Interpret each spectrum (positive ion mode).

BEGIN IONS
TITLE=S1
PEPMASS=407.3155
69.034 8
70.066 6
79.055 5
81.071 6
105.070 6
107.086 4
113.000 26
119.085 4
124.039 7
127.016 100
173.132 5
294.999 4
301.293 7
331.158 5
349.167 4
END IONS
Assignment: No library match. No confident formula. Low-mass fragments fit 124.039 C6H6NO2+, 105.070 C8H9+, 81.071 C6H9+. CE 27.5.

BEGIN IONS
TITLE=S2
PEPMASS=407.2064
55.055 8 C4H7+
69.034 35 C4H5O+
83.050 24 C5H7O+
91.055 12 C7H7+
105.070 14 C8H9+
111.044 100 C6H7O2+
117.070 10 C9H9+
119.086 11 C9H11+
129.055 8 C6H9O3+
131.086 21 C10H11+
143.085 10 C11H11+
145.101 20 C11H13+
155.085 8 C12H11+
157.101 9 C12H13+
171.117 8 C13H15+
173.132 47 C13H17+
189.127 13 C13H17O+
191.106 8 C12H15O2+
201.127 10 C14H17O+
219.138 17 C14H19O2+
329.175 7 C20H25O4+ (C2H6O3 lost)
407.205 14 C22H31O7+ precursor
END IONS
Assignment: Likely formula C22H30O7 ([M+H]+, ion C22H31O7+). (p = 0.88). CE 27.5.

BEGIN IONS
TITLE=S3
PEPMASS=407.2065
69.034 39 C4H5O+
81.034 10 C5H5O+
81.071 10 C6H9+
83.050 26 C5H7O+
91.055 15 C7H7+
105.070 17 C8H9+
111.044 100 C6H7O2+
117.070 15 C9H9+
119.086 12 C9H11+
131.086 28 C10H11+
143.085 14 C11H11+
145.101 25 C11H13+
157.101 11 C12H13+
169.101 10 C13H13+
171.117 12 C13H15+
173.133 52 C13H17+
189.128 15 C13H17O+
191.106 9 C12H15O2+
219.138 17 C14H19O2+
311.163 10 C20H23O3+ (C2H8O4 lost)
329.175 12 C20H25O4+ (C2H6O3 lost)
407.209 24 C22H31O7+ precursor
END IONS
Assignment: Likely formula C22H30O7 ([M+H]+, ion C22H31O7+). (p = 0.88). CE 27.5.

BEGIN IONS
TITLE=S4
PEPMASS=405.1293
79.055 67 C6H7+
80.050 6 C5H6N+
81.045 23 C4H5N2+
95.050 6 C6H7O+
103.055 9 C8H7+
105.070 8 C8H9+
107.050 100 C7H7O+
107.061 44 C6H7N2+
109.040 43 C5H5N2O+
111.056 5 C5H7N2O+
121.076 6 C7H9N2+
127.050 6 C5H7N2O2+
131.049 18 C9H7O+
135.055 21 C7H7N2O+
137.034 5 C6H5N2O2+
149.071 13 C8H9N2O+
151.050 8 C7H7N2O2+
151.087 10 C8H11N2O+
155.045 9 C6H7N2O3+
177.066 66 C9H9N2O2+
195.077 8 C9H11N2O3+
405.129 26 C19H21N2O8+ precursor
END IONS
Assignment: Ion formula probably C19H21N2O8+. (p = 0.65). CE 27.5.

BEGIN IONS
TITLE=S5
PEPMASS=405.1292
79.055 67 C6H7+
80.050 6 C5H6N+
81.045 27 C4H5N2+
95.050 5 C6H7O+
103.055 5 C8H7+
105.070 7 C8H9+
107.050 100 C7H7O+
107.061 45 C6H7N2+
109.040 48 C5H5N2O+
109.076 5 C6H9N2+
111.056 7 C5H7N2O+
121.076 5 C7H9N2+
127.050 7 C5H7N2O2+
135.055 20 C7H7N2O+
149.071 12 C8H9N2O+
151.050 8 C7H7N2O2+
151.086 10 C8H11N2O+
155.045 8 C6H7N2O3+
177.066 73 C9H9N2O2+
195.077 6 C9H11N2O3+
253.133 5 C16H17N2O+
405.129 20 C19H21N2O8+ precursor
END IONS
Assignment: Ion formula probably C19H21N2O8+. (p = 0.65). CE 27.5.

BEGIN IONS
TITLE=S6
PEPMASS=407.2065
69.034 42 C4H5O+
69.084 10
83.050 26 C5H7O+
91.055 16 C7H7+
105.070 15 C8H9+
111.044 100 C6H7O2+
117.070 15 C9H9+
119.086 15 C9H11+
131.086 25 C10H11+
143.086 11 C11H11+
145.101 22 C11H13+
155.086 11 C12H11+
157.101 11 C12H13+
171.117 12 C13H15+
173.133 42 C13H17+
189.127 14 C13H17O+
191.107 11 C12H15O2+
201.128 10 C14H17O+
219.138 19 C14H19O2+
245.079 30
329.175 15 C20H25O4+ (C2H6O3 lost)
407.207 24 C22H31O7+ precursor
END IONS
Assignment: Likely formula C22H30O7 ([M+H]+, ion C22H31O7+). (p = 0.88). CE 27.5.

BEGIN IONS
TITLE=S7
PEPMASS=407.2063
55.055 9 C4H7+
69.034 35 C4H5O+
83.050 25 C5H7O+
91.055 13 C7H7+
93.070 8 C7H9+
105.070 13 C8H9+
111.044 100 C6H7O2+
117.070 11 C9H9+
119.086 11 C9H11+
129.055 9 C6H9O3+
131.086 24 C10H11+
143.086 11 C11H11+
145.101 20 C11H13+
155.085 9 C12H11+
157.101 8 C12H13+
171.117 8 C13H15+
173.132 40 C13H17+
189.127 13 C13H17O+
201.127 8 C14H17O+
219.138 14 C14H19O2+
329.174 9 C20H25O4+ (C2H6O3 lost)
407.206 15 C22H31O7+ precursor
END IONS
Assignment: Likely formula C22H30O7 ([M+H]+, ion C22H31O7+). (p = 0.88). CE 27.5.

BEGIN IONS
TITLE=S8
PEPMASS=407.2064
55.055 8 C4H7+
69.034 37 C4H5O+
83.050 24 C5H7O+
91.055 14 C7H7+
105.070 15 C8H9+
111.044 100 C6H7O2+
117.070 9 C9H9+
119.086 12 C9H11+
129.055 9 C6H9O3+
131.086 24 C10H11+
143.085 11 C11H11+
145.101 18 C11H13+
155.085 8 C12H11+
157.101 9 C12H13+
169.101 7 C13H13+
173.132 41 C13H17+
189.127 14 C13H17O+
191.106 8 C12H15O2+
201.127 9 C14H17O+
219.138 16 C14H19O2+
329.174 7 C20H25O4+ (C2H6O3 lost)
407.205 12 C22H31O7+ precursor
END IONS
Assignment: Likely formula C22H30O7 ([M+H]+, ion C22H31O7+). (p = 0.88). CE 27.5.

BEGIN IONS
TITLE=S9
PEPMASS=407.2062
69.034 67 C4H5O+
81.034 79 C5H5O+
83.050 76 C5H7O+
91.055 51 C7H7+
93.070 40 C7H9+
95.050 36 C6H7O+
105.070 53 C8H9+
111.044 100 C6H7O2+
117.070 36 C9H9+
119.086 47 C9H11+
131.085 65 C10H11+
145.101 62 C11H13+
155.085 31 C12H11+
157.101 42 C12H13+
159.117 39 C12H15+
173.133 79 C13H17+
191.143 30 C13H19O+
201.127 37 C14H17O+
219.137 57 C14H19O2+
273.149 36 C17H21O3+
329.174 42 C20H25O4+ (C2H6O3 lost)
347.184 31
END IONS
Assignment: Likely formula C22H30O7 ([M+H]+, ion C22H31O7+). (p = 0.86). CE 27.5.

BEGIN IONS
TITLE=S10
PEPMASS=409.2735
79.055 23 C6H7+
81.071 30 C6H9+
91.055 45 C7H7+
93.070 46 C7H9+
95.050 59 C6H7O+
95.086 32 C7H11+
105.070 100 C8H9+
107.086 22 C8H11+
116.050 24
119.086 70 C9H11+
123.080 24 C8H11O+
131.085 23 C10H11+
145.026 41
145.101 41 C11H13+
147.117 40 C11H15+
151.075 22 C9H11O2+
157.101 22 C12H13+
165.091 41 C10H13O2+
175.112 23 C12H15O+
186.052 82
221.153 78 C14H21O2+
409.273 38 C27H37O3+ precursor
END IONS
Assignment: Likely formula C27H36O3 ([M+H]+, ion C27H37O3+). (p = 0.79). CE 27.5.
Structure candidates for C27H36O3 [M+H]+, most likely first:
Apo-10'-violaxanthal, CC(C=CC=O)=CC=CC=C(C)C=CC=C(C)C=CC12OC1(C)CC(O)CC2(C)C (0.22)
CC(C=CC=O)=CC=CC=C(C)C=CC=C(C)C1C=C2C(C)(C)CC(O)CC2(C)O1 (in silico) (0.05)
CC(=O)CCCC(C)(C)C(=O)C=CC(C)=CC=CC(C)=CC=CC=C(C)C=CC=O (0.03)
not listed (0.70)

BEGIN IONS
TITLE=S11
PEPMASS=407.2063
69.034 36 C4H5O+
83.050 27 C5H7O+
91.055 16 C7H7+
105.070 18 C8H9+
111.044 100 C6H7O2+
117.070 14 C9H9+
119.086 13 C9H11+
129.055 10 C6H9O3+
131.086 26 C10H11+
143.085 14 C11H11+
145.101 22 C11H13+
157.102 10 C12H13+
169.101 9 C13H13+
171.117 10 C13H15+
173.133 43 C13H17+
189.128 10 C13H17O+
191.107 12 C12H15O2+
201.128 10 C14H17O+
219.138 16 C14H19O2+
311.164 12 C20H23O3+ (C2H8O4 lost)
329.175 12 C20H25O4+ (C2H6O3 lost)
407.206 19 C22H31O7+ precursor
END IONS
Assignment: Likely formula C22H30O7 ([M+H]+, ion C22H31O7+). (p = 0.88). CE 27.5.

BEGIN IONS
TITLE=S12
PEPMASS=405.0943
67.055 1 C5H7+
91.055 1 C7H7+
93.070 1 C7H9+
95.086 1 C7H11+
97.065 2 C6H9O+
101.059 1
121.029 3 C7H5O2+
123.081 2 C8H11O+
131.049 2 C9H7O+
137.023 1 C7H5O3+
147.044 1 C9H7O2+
167.070 1 C9H11O3+
279.026 6
287.020 3
307.021 21 C15H8NaO6+ (C6H10O lost)
308.027 3
311.091 1 C18H15O5+ (C3H3NaO2 lost)
343.121 1
355.119 1
373.129 2
387.135 3
405.096 100 C21H18NaO7+ precursor
END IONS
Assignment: Ion formula probably C21H18NaO7+. (p = 0.60). CE 27.5.

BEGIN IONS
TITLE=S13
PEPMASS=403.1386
67.019 14 C4H3O+
135.044 7 C8H7O2+
137.023 31 C7H5O3+
147.044 19 C9H7O2+
161.023 6 C9H5O3+
179.034 6 C9H7O4+
217.086 7 C13H13O3+
219.065 6 C12H11O4+
245.044 23 C13H9O5+
255.065 46 C15H11O4+
263.054 9
283.059 9
292.073 9
297.112 9 C18H17O4+
307.096 19 C19H15O4+ (C2H8O4 lost)
325.107 15 C19H17O5+ (C2H6O3 lost)
335.091 9 C20H15O5+ (CH8O3 lost)
343.118 20 C19H19O6+ (C2H4O2 lost)
353.102 17 C20H17O6+ (CH6O2 lost)
357.133 7 C20H21O6+ (CH2O2 lost)
371.112 9 C20H19O7+ (CH4O lost)
385.127 100
END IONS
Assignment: Likely formula C21H22O8 ([M+H]+, ion C21H23O8+). (p = 0.91). CE 27.5.

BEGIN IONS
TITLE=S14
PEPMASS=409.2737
81.071 16 C6H9+
91.055 22 C7H7+
93.070 20 C7H9+
95.050 28 C6H7O+
95.086 10 C7H11+
105.070 45 C8H9+
107.086 11 C8H11+
116.050 25
119.086 28 C9H11+
131.073 19
132.081 11
145.026 33
145.101 17 C11H13+
146.060 11
147.117 20 C11H15+
157.101 10 C12H13+
165.091 21 C10H13O2+
175.112 13 C12H15O+
186.053 100
206.081 25
221.153 44 C14H21O2+
409.274 21 C27H37O3+ precursor
END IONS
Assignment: Likely formula C27H36O3 ([M+H]+, ion C27H37O3+). (p = 0.74). CE 27.5.
Structure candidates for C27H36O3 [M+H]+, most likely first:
Apo-10'-violaxanthal, CC(C=CC=O)=CC=CC=C(C)C=CC=C(C)C=CC12OC1(C)CC(O)CC2(C)C (0.21)
CC(C=CC=O)=CC=CC=C(C)C=CC=C(C)C1C=C2C(C)(C)CC(O)CC2(C)O1 (in silico) (0.05)
CC(=O)CCCC(C)(C)C(=O)C=CC(C)=CC=CC(C)=CC=CC=C(C)C=CC=O (0.03)
not listed (0.71)

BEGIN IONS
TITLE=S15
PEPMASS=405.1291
79.055 65 C6H7+
80.050 7 C5H6N+
81.045 14 C4H5N2+
95.050 6 C6H7O+
103.055 5 C8H7+
107.050 100 C7H7O+
107.061 46 C6H7N2+
109.040 20 C5H5N2O+
109.076 6 C6H9N2+
111.056 9 C5H7N2O+
127.050 8 C5H7N2O2+
131.049 8 C9H7O+
135.055 23 C7H7N2O+
149.071 9 C8H9N2O+
151.086 16 C8H11N2O+
177.066 62 C9H9N2O2+
195.077 10 C9H11N2O3+
221.056 6 C10H9N2O4+
239.066 5
291.065 8 C18H11O4+
309.076 6 C18H13O5+ (CH8N2O3 lost)
387.086 14
END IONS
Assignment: Ion formula probably C19H21N2O8+. (p = 0.65). CE 27.5.

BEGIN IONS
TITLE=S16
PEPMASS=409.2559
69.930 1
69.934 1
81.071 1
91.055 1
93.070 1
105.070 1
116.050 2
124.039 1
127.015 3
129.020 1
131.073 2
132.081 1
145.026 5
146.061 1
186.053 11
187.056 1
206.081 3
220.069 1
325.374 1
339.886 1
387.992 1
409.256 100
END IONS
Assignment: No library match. No confident formula. Low-mass fragments fit 132.081 C9H10N+, 124.039 C6H6NO2+, 116.050 C8H6N+, 105.070 C8H9+, 93.070 C7H9+, 91.055 C7H7+. CE 27.5.

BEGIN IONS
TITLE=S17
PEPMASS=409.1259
349.104 11 C19H18NaO5+ (C2H4O2 lost)
350.108 1
363.121 4 C20H20NaO5+ (CH2O2 lost)
377.099 18 C20H18NaO6+ (CH4O lost)
378.102 1
391.115 25 C21H20NaO6+ (H2O lost)
392.120 2
409.125 100 C21H22NaO7+ precursor
END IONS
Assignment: Likely formula C21H22O7 ([M+Na]+, ion C21H22NaO7+). (p = 0.85). CE 27.5.

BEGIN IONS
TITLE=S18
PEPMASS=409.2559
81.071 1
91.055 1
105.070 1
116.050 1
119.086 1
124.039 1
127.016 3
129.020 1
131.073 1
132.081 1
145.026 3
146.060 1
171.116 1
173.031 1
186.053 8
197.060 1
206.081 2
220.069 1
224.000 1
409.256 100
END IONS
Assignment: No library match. No confident formula. Low-mass fragments fit 132.081 C9H10N+, 124.039 C6H6NO2+, 119.086 C9H11+, 116.050 C8H6N+, 105.070 C8H9+, 91.055 C7H7+, 81.071 C6H9+. CE 27.5.

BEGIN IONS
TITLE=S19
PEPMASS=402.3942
57.071 8 C4H9+
58.066 2 C3H8N+
70.066 19 C4H8N+
71.086 3 C5H11+
88.076 26 C4H10NO+
102.092 15 C5H12NO+
340.357 40 C22H46NO+ (C2H6O2 lost)
341.361 3
373.091 3
384.383 3 C24H50NO2+ (H2O lost)
402.394 100 C24H52NO3+ precursor
END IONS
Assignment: [M+H]+ of C24H51NO3; a weak lead is 2-[2-(2-hydroxyethoxy)ethyl-octadecylamino]ethanol, CCCCCCCCCCCCCCCCCCN(CCO)CCOCCO or something close to it. Class: Organonitrogen compounds. (p = 0.64). CE 27.5.
Structure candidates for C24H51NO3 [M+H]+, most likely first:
2-[2-(2-hydroxyethoxy)ethyl-octadecylamino]ethanol, CCCCCCCCCCCCCCCCCCN(CCO)CCOCCO (0.64)
not listed (0.36)

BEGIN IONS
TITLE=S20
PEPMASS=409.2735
79.055 23 C6H7+
81.071 34 C6H9+
91.055 40 C7H7+
93.070 42 C7H9+
95.050 47 C6H7O+
95.086 24 C7H11+
105.070 97 C8H9+
107.086 25 C8H11+
109.101 23 C8H13+
116.050 29
119.086 58 C9H11+
131.073 22
131.086 23 C10H11+
145.026 41
145.101 38 C11H13+
147.117 32 C11H15+
157.101 23 C12H13+
165.091 32 C10H13O2+
186.052 100
206.081 23
221.153 60 C14H21O2+
409.273 50 C27H37O3+ precursor
END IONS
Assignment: Likely formula C27H36O3 ([M+H]+, ion C27H37O3+). (p = 0.78). CE 27.5.
Structure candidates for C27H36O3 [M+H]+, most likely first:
Apo-10'-violaxanthal, CC(C=CC=O)=CC=CC=C(C)C=CC=C(C)C=CC12OC1(C)CC(O)CC2(C)C (0.22)
CC(C=CC=O)=CC=CC=C(C)C=CC=C(C)C1C=C2C(C)(C)CC(O)CC2(C)O1 (in silico) (0.05)
CC(=O)CCCC(C)(C)C(=O)C=CC(C)=CC=CC(C)=CC=CC=C(C)C=CC=O (0.03)
not listed (0.70)

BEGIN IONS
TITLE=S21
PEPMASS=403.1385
137.023 100 C7H5O3+
283.096 7 C17H15O4+
343.117 6 C19H19O6+ (C2H4O2 lost)
371.112 17 C20H19O7+ (CH4O lost)
403.138 5 C21H23O8+ precursor
END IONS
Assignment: Likely formula C21H22O8 ([M+H]+, ion C21H23O8+). (p = 0.83). CE 27.5.

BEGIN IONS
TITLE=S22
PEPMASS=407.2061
55.055 8 C4H7+
69.034 34 C4H5O+
81.034 8 C5H5O+
83.050 24 C5H7O+
91.055 15 C7H7+
105.070 14 C8H9+
111.044 100 C6H7O2+
117.070 10 C9H9+
119.086 9 C9H11+
129.055 9 C6H9O3+
131.086 21 C10H11+
143.085 9 C11H11+
145.101 19 C11H13+
157.101 9 C12H13+
173.132 42 C13H17+
189.127 11 C13H17O+
191.107 8 C12H15O2+
201.128 11 C14H17O+
219.138 16 C14H19O2+
303.050 8
329.174 8
407.204 17 C22H31O7+ precursor
END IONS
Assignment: Likely formula C22H30O7 ([M+H]+, ion C22H31O7+). (p = 0.88). CE 27.5.

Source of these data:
Source given for the study: Scutellaria barbata
MS platform: Q Exactive
Title: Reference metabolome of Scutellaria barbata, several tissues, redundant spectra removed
